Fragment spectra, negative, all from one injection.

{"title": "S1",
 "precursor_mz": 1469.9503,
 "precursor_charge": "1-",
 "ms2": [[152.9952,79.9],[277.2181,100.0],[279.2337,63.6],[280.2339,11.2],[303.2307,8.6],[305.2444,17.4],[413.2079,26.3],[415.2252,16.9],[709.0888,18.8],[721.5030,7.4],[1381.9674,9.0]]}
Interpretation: Tentative composition C83H139O17P2-. (p = 0.73). Eluted at 13.3 min.
Fragment ions: 277.2181 C18H29O2-; 279.2337 C18H31O2-

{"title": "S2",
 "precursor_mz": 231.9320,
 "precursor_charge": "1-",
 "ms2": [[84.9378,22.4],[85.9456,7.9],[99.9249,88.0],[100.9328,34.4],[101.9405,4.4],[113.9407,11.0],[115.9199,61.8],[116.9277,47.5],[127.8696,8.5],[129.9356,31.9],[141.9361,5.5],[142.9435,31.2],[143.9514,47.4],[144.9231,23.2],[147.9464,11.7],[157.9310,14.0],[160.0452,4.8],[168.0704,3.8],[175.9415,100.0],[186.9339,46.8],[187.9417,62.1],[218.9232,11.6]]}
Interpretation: Reads as inorganic or metal-containing ion. (p = 0.80). Eluted at 13.3 min.

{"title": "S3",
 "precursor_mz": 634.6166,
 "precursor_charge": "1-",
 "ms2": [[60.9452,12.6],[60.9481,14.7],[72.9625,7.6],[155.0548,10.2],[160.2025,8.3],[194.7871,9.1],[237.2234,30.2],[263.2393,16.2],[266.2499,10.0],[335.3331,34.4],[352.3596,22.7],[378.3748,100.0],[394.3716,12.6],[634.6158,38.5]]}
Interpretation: Ion C41H80NO3-, likely [M-H]- of C41H81NO3; structure open. (p = 0.94). Eluted at 13.1 min.
Fragment ions: 237.2234 C16H29O-; 263.2393 C18H31O-; 266.2499 C17H32NO-; 335.3331 C23H43O-; 352.3596 C23H46NO-; 378.3748 C25H48NO-; 394.3716 C25H48NO2-; 634.6158 C41H80NO3- precursor

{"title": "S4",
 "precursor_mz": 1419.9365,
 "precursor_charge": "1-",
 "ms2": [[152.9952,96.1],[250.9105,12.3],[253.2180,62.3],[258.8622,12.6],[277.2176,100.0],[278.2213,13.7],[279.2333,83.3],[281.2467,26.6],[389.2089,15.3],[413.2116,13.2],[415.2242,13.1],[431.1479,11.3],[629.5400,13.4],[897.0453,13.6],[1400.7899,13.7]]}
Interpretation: A weak lead: CL 70:8, C79H138O17P2, [M-H]-. The call may need more than this one scan. (p = 0.50). Eluted at 13.5 min.
Fragment ions: 253.2180 C16H29O2-; 277.2176 C18H29O2-; 279.2333 C18H31O2-; 413.2116 C21H34O6P-

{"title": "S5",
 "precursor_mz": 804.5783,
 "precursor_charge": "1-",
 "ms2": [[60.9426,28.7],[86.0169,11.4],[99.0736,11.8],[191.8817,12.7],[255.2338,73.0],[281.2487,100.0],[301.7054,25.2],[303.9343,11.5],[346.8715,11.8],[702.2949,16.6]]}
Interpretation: Likely the lipid PC 34:1 (C42H82NO8P, [M+HCOO]-). A better scan would help confirm this. (p = 0.83). Eluted at 13.7 min.
Fragment ions: 255.2338 C16H31O2-; 281.2487 C18H33O2-

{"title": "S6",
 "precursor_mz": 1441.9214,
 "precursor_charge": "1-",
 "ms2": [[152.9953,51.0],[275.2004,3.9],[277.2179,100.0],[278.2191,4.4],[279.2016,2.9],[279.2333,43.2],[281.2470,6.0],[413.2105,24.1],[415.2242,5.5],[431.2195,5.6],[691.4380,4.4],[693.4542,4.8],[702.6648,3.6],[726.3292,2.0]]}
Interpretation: A weak lead: CL 70:8, C79H138O17P2, [M+Na-2H]-. This ion alone may not settle the call. (p = 0.54). Eluted at 13.2 min.
Fragment ions: 277.2179 C18H29O2-; 279.2333 C18H31O2-; 281.2470 C16H34NaO2-; 415.2242 C19H37NaO6P-; 431.2195 C19H37NaO7P-

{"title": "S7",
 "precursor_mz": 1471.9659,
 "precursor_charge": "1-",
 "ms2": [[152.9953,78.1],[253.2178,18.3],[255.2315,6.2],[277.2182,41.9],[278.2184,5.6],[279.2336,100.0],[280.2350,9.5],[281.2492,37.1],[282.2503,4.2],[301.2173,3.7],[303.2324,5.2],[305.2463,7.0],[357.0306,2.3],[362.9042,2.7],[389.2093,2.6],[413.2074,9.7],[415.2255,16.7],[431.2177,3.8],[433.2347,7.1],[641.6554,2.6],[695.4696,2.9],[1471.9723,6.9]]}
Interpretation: Tentative composition C83H141O17P2-. (p = 0.60). Eluted at 13.9 min.
Fragment ions: 253.2178 C16H29O2-; 277.2182 C18H29O2-; 279.2336 C18H31O2-; 281.2492 C18H33O2-; 415.2255 C21H36O6P-; 1471.9723 C83H141O17P2- precursor

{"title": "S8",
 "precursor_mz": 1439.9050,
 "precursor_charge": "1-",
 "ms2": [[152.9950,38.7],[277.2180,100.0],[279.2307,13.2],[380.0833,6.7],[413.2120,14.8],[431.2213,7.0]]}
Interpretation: Ion C81H133O17P2-, likely [M-H]- of C81H134O17P2; structure open. (p = 0.70). Eluted at 13.2 min.
Fragment ions: 277.2180 C18H29O2-; 413.2120 C21H34O6P-; 431.2213 C21H36O7P-

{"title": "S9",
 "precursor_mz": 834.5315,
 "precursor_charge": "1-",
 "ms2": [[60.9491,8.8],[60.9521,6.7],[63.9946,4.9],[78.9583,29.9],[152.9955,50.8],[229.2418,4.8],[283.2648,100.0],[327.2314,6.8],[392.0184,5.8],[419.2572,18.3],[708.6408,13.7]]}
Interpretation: Likely the lipid PS 40:6 (C46H78NO10P, [M-H]-). A better scan would help confirm this. (p = 0.75). Eluted at 13.3 min.
Fragment ions: 152.9955 C3H6O5P-; 283.2648 C18H35O2-; 327.2314 C15H36O5P-; 419.2572 C21H40O6P-

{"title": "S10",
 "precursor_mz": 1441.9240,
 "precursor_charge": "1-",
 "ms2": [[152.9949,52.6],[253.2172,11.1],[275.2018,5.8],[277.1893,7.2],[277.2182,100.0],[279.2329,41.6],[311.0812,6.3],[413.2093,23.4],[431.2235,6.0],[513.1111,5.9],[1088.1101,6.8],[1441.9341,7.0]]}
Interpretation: A weak lead: CL 72:11, C81H136O17P2, [M-H]-. A better scan would help confirm this. (p = 0.67). Eluted at 13.6 min.
Fragment ions: 275.2018 C18H27O2-; 277.2182 C18H29O2-; 279.2329 C18H31O2-; 1441.9341 C81H135O17P2- precursor

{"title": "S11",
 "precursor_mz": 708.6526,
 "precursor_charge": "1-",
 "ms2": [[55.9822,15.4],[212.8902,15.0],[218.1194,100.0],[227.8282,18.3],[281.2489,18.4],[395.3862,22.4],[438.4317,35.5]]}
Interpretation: Tentative composition C44H86NO5-. (p = 0.71). Eluted at 13.6 min.
Fragment ions: 218.1194 C13H16NO2-; 281.2489 C18H33O2-; 438.4317 C28H56NO2-

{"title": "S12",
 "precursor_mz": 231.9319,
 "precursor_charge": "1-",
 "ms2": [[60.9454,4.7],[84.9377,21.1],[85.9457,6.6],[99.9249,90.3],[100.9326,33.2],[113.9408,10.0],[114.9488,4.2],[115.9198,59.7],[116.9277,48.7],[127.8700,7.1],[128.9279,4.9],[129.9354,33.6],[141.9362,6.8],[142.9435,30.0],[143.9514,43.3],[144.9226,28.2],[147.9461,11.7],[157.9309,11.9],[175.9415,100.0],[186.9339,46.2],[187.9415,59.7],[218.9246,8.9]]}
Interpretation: Reads as inorganic or metal-containing ion. (p = 0.80). Eluted at 13.8 min.

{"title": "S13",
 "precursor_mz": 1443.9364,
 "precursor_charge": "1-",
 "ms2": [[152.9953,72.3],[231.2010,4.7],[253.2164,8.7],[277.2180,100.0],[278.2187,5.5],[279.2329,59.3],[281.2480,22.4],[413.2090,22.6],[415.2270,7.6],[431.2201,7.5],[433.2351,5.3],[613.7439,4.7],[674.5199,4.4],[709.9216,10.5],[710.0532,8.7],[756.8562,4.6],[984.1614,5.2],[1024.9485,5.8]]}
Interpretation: Ion C81H137O17P2-, likely [M-H]- of C81H138O17P2; structure open. (p = 0.71). Eluted at 13.7 min.
Fragment ions: 277.2180 C18H29O2-; 279.2329 C18H31O2-; 415.2270 C21H36O6P-

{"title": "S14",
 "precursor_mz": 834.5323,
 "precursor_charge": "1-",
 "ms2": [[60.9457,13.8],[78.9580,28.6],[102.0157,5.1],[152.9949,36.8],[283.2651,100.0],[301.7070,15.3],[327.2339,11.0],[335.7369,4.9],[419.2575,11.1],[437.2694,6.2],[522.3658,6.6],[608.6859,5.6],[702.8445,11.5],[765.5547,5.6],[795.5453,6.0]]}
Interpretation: Ion C46H77NO10P-, likely [M-H]- of C46H78NO10P; structure open. A better scan would help confirm this. (p = 0.76). Eluted at 13.5 min.
Fragment ions: 283.2651 C18H35O2-; 327.2339 C22H31O2-; 419.2575 C21H40O6P-; 437.2694 C21H42O7P-

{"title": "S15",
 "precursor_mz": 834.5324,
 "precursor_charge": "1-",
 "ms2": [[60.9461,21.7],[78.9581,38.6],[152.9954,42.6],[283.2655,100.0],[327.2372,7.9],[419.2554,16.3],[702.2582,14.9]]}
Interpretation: Tentative composition C46H77NO10P-. A better scan would help confirm this. Eluted at 13.7 min.

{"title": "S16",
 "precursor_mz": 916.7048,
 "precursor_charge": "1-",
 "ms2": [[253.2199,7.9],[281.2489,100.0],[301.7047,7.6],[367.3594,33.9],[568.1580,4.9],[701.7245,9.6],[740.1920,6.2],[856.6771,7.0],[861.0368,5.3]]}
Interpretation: Tentative composition C51H99NO10P-. A better scan would help confirm this. (p = 0.82). Eluted at 13.3 min.
Fragment ions: 281.2489 C18H33O2-; 367.3594 C24H47O2-

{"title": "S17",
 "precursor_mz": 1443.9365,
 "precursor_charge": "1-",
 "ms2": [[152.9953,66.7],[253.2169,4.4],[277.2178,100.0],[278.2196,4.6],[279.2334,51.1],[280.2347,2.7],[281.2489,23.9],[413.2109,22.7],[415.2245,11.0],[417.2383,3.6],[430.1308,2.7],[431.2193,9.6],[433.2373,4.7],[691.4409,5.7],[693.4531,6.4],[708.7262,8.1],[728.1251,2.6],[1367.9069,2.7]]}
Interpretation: Ion C81H137O17P2-, likely [M-H]- of C81H138O17P2; structure open. (p = 0.72). Eluted at 13.6 min.
Fragment ions: 277.2178 C18H29O2-; 279.2334 C18H31O2-; 281.2489 C18H33O2-; 413.2109 C21H34O6P-; 433.2373 C21H38O7P-

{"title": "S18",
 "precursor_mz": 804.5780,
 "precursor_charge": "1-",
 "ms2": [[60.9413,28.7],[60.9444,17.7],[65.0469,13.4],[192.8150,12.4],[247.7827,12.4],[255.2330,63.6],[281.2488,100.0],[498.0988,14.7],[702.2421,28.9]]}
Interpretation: Ion C43H83NO10P-, likely [M+HCOO]- of C42H82NO8P; structure open. (p = 0.89). Eluted at 13.9 min.
Fragment ions: 255.2330 C16H31O2-; 281.2488 C18H33O2-

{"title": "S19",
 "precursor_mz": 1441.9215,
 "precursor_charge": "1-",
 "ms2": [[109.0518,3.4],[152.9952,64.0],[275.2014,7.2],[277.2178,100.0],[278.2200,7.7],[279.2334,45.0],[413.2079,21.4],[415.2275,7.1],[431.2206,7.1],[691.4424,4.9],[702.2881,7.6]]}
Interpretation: A weak lead: CL 72:11, C81H136O17P2, [M-H]-. A better scan would help confirm this. (p = 0.67). Eluted at 13.4 min.
Fragment ions: 277.2178 C18H29O2-; 279.2334 C18H31O2-; 415.2275 C21H36O6P-; 431.2206 C21H36O7P-

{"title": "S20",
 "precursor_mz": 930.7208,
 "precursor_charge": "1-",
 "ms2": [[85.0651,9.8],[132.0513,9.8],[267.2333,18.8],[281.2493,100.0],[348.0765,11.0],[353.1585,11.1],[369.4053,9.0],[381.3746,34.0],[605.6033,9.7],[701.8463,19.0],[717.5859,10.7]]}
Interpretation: Tentative composition C52H101NO10P-. A better scan would help confirm this. (p = 0.82). Eluted at 13.4 min.
Fragment ions: 267.2333 C17H31O2-; 281.2493 C18H33O2-; 381.3746 C25H49O2-; 717.5859 C41H82O7P-

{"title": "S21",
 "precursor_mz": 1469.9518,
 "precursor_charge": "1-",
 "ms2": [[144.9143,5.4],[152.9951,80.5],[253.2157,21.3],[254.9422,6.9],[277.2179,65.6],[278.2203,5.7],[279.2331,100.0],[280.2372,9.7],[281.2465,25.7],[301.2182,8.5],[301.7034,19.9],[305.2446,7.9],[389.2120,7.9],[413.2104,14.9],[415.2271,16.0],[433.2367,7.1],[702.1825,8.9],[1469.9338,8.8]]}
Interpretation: Tentative composition C83H139O17P2-. (p = 0.73). Eluted at 13.7 min.
Fragment ions: 277.2179 C18H29O2-; 279.2331 C18H31O2-; 301.2182 C20H29O2-; 389.2120 C19H34O6P-; 413.2104 C21H34O6P-; 415.2271 C21H36O6P-; 433.2367 C21H38O7P-

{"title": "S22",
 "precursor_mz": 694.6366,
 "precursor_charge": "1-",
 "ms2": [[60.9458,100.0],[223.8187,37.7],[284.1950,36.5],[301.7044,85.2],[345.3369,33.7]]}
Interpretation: Tentative composition C43H84NO5-. A better scan would help confirm this. Much of the strong signal is not assigned to this ion. Eluted at 13.4 min.

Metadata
Source: Danio rerio
Acquired on: Thermo Q Exactive HF-X Orbitrap
Preparation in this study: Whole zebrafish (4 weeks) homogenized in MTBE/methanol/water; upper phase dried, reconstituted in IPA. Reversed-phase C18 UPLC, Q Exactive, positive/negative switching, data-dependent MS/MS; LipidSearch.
Sample metadata: method: reversed phase C18, positive/negative switching, lipidomics; time: 4 weeks; genotype: tango2 mutant; material: muscle; chromatography: Reversed phase; ACQUITY UPLC BEH C18 (100 x 2.1mm,1.7um)
Data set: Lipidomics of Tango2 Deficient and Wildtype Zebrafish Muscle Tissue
